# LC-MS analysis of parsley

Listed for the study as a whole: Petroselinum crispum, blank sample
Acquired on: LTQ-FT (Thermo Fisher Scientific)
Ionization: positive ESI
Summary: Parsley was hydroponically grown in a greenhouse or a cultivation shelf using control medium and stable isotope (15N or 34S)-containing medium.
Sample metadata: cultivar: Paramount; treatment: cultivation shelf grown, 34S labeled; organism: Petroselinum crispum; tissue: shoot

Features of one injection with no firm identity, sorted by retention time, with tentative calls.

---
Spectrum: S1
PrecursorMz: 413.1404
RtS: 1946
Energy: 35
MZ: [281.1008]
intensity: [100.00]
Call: [M+H]+ of C15H20N6O8; best candidate, uncertain: N6-Threonylcarbamoyladenosine, CC(O)C(NC(=O)Nc1ncnc2c1ncn2C1OC(CO)C(O)C1O)C(=O)O.
Structure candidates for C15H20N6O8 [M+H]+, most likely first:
  N6-Threonylcarbamoyladenosine, CC(O)C(NC(=O)Nc1ncnc2c1ncn2C1OC(CO)C(O)C1O)C(=O)O: 0.65
  not listed: 0.35

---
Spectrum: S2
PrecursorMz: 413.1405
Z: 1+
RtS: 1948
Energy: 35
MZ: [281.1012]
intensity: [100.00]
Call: [M+H]+ of C15H20N6O8; best candidate, uncertain: N6-Threonylcarbamoyladenosine, CC(O)C(NC(=O)Nc1ncnc2c1ncn2C1OC(CO)C(O)C1O)C(=O)O.
Structure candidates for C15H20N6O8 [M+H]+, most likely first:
  N6-Threonylcarbamoyladenosine, CC(O)C(NC(=O)Nc1ncnc2c1ncn2C1OC(CO)C(O)C1O)C(=O)O: 0.65
  not listed: 0.35

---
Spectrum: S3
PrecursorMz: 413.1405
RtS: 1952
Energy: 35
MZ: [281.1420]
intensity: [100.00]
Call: Best ion formula, uncertain: C15H21N6O8+. A better scan would help confirm this. Much of the strong signal is not assigned to this ion.

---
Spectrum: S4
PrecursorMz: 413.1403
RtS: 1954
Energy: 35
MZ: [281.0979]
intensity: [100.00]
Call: [M+H]+ of C15H20N6O8; best candidate, uncertain: N6-Threonylcarbamoyladenosine, CC(O)C(NC(=O)Nc1ncnc2c1ncn2C1OC(CO)C(O)C1O)C(=O)O.
Peak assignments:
  281.0979 = C9H17N2O8+
Structure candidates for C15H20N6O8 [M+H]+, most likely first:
  N6-Threonylcarbamoyladenosine, CC(O)C(NC(=O)Nc1ncnc2c1ncn2C1OC(CO)C(O)C1O)C(=O)O: 0.65
  not listed: 0.35

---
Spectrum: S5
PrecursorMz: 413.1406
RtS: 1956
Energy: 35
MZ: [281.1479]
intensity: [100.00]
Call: [M+H]+ of C15H20N6O8; best candidate, uncertain: N6-Threonylcarbamoyladenosine, CC(O)C(NC(=O)Nc1ncnc2c1ncn2C1OC(CO)C(O)C1O)C(=O)O. A better scan would help confirm this.
Peak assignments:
  281.1479 = C12H19N5O3+•
Structure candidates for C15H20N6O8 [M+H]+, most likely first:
  N6-Threonylcarbamoyladenosine, CC(O)C(NC(=O)Nc1ncnc2c1ncn2C1OC(CO)C(O)C1O)C(=O)O: 0.61
  not listed: 0.39

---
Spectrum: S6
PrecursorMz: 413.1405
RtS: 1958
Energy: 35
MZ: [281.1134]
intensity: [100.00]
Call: [M+H]+ of C15H20N6O8; best candidate, uncertain: N6-Threonylcarbamoyladenosine, CC(O)C(NC(=O)Nc1ncnc2c1ncn2C1OC(CO)C(O)C1O)C(=O)O. A better scan would help confirm this.
Structure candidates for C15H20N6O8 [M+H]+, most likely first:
  N6-Threonylcarbamoyladenosine, CC(O)C(NC(=O)Nc1ncnc2c1ncn2C1OC(CO)C(O)C1O)C(=O)O: 0.61
  not listed: 0.39

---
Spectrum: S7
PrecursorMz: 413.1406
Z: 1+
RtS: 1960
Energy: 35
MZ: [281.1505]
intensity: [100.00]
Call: [M+H]+ of C15H20N6O8; best candidate, uncertain: N6-Threonylcarbamoyladenosine, CC(O)C(NC(=O)Nc1ncnc2c1ncn2C1OC(CO)C(O)C1O)C(=O)O. A better scan would help confirm this.
Structure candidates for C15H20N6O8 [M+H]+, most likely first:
  N6-Threonylcarbamoyladenosine, CC(O)C(NC(=O)Nc1ncnc2c1ncn2C1OC(CO)C(O)C1O)C(=O)O: 0.61
  not listed: 0.39

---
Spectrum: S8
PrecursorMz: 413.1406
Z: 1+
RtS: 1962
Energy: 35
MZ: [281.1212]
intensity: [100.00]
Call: [M+H]+ of C15H20N6O8; best candidate, uncertain: N6-Threonylcarbamoyladenosine, CC(O)C(NC(=O)Nc1ncnc2c1ncn2C1OC(CO)C(O)C1O)C(=O)O. A better scan would help confirm this.
Peak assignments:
  281.1212 = C7H17N6O6+
Structure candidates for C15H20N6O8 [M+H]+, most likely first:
  N6-Threonylcarbamoyladenosine, CC(O)C(NC(=O)Nc1ncnc2c1ncn2C1OC(CO)C(O)C1O)C(=O)O: 0.61
  not listed: 0.39

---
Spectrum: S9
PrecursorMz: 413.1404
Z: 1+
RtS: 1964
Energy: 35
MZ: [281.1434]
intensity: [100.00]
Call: Best ion formula, uncertain: C15H21N6O8+. A better scan would help confirm this.

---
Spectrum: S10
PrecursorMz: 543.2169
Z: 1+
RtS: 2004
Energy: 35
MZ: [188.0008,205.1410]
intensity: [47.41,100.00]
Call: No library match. Formula: undetermined.

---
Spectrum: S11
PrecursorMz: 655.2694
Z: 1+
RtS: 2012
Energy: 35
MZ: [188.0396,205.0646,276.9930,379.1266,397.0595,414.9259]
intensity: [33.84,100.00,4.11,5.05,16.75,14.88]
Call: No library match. Ranked ion formulas (unconfirmed): C26H47N4O11S2+ (87% of fragment height).

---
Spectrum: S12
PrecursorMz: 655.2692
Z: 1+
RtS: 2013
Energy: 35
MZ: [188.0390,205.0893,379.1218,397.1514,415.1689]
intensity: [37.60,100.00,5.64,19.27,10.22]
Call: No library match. Formula: undetermined.

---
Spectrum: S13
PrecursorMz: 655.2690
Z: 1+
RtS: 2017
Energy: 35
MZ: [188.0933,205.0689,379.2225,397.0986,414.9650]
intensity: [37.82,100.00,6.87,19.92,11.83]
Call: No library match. Ranked ion formulas (unconfirmed): C26H49NaO15P+ (76% of fragment height).

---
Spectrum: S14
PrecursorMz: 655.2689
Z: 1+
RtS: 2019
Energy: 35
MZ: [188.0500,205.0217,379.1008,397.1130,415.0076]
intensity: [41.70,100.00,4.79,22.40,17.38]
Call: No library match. Ranked ion formulas (unconfirmed): C28H44N2NaO14+ (73% of fragment height).

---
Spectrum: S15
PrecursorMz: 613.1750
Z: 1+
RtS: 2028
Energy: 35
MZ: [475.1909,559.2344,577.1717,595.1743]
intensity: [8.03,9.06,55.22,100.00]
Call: Best ion formula, uncertain: C27H33O16+. Another ion of the same compound would help confirm this. Much of the strong signal is not assigned to this ion.

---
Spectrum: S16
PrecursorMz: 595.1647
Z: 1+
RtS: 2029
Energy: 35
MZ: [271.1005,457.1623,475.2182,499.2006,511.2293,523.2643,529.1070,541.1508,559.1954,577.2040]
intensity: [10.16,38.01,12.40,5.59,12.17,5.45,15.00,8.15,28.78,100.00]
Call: Best ion formula, uncertain: C27H31O15+. A better scan would help confirm this. Much of the strong signal is not assigned to this ion.

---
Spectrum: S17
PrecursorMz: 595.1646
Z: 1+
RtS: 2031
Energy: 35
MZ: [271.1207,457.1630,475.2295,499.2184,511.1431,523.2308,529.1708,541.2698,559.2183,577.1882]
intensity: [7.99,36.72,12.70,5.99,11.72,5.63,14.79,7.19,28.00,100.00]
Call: Best ion formula, uncertain: C27H31O15+. A better scan would help confirm this. Much of the strong signal is not assigned to this ion.

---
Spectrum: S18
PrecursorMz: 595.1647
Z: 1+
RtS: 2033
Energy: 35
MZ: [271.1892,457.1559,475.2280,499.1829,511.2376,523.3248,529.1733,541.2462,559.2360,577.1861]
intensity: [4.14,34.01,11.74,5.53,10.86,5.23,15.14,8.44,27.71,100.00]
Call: Best ion formula, uncertain: C27H31O15+. A better scan would help confirm this. Much of the strong signal is not assigned to this ion.

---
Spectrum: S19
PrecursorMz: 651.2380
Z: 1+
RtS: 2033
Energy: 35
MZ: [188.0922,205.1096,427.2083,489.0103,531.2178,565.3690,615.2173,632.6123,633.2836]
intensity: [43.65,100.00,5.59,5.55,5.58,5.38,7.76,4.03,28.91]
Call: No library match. Ranked ion formulas (unconfirmed): C30H39N2O14+ (59% of fragment height).

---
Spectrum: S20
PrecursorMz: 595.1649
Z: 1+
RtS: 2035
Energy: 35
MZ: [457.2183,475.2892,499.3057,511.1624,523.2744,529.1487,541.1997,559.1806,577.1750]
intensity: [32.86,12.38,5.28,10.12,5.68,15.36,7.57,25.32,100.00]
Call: Best ion formula, uncertain: C27H31O15+. A better scan would help confirm this. Much of the strong signal is not assigned to this ion.

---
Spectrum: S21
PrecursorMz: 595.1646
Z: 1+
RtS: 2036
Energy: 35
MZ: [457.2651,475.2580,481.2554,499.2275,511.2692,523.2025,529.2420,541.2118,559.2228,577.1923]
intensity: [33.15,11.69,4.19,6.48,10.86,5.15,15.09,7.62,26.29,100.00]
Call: Best ion formula, uncertain: C27H31O15+. A better scan would help confirm this. Much of the strong signal is not assigned to this ion.

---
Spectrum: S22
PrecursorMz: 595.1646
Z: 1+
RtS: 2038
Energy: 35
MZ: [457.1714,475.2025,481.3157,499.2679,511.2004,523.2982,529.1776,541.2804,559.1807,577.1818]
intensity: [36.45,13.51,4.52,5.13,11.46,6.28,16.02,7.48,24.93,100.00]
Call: Best ion formula, uncertain: C27H31O15+. A better scan would help confirm this. Much of the strong signal is not assigned to this ion.

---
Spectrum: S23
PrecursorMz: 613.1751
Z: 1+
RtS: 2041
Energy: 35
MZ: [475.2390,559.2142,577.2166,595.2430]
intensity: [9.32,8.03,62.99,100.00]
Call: Best ion formula, uncertain: C27H33O16+. Another ion of the same compound would help confirm this. Much of the strong signal is not assigned to this ion.

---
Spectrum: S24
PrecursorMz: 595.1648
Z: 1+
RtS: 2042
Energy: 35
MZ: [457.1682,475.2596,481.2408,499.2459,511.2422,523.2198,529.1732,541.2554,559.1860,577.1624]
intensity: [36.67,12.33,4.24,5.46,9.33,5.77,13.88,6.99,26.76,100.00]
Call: Best ion formula, uncertain: C27H31O15+. A better scan would help confirm this.

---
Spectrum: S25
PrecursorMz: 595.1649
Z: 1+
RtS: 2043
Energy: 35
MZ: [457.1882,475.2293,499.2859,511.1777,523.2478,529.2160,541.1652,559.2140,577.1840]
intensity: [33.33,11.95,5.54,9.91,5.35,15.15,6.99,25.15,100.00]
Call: Best ion formula, uncertain: C27H31O15+. A better scan would help confirm this. Much of the strong signal is not assigned to this ion.
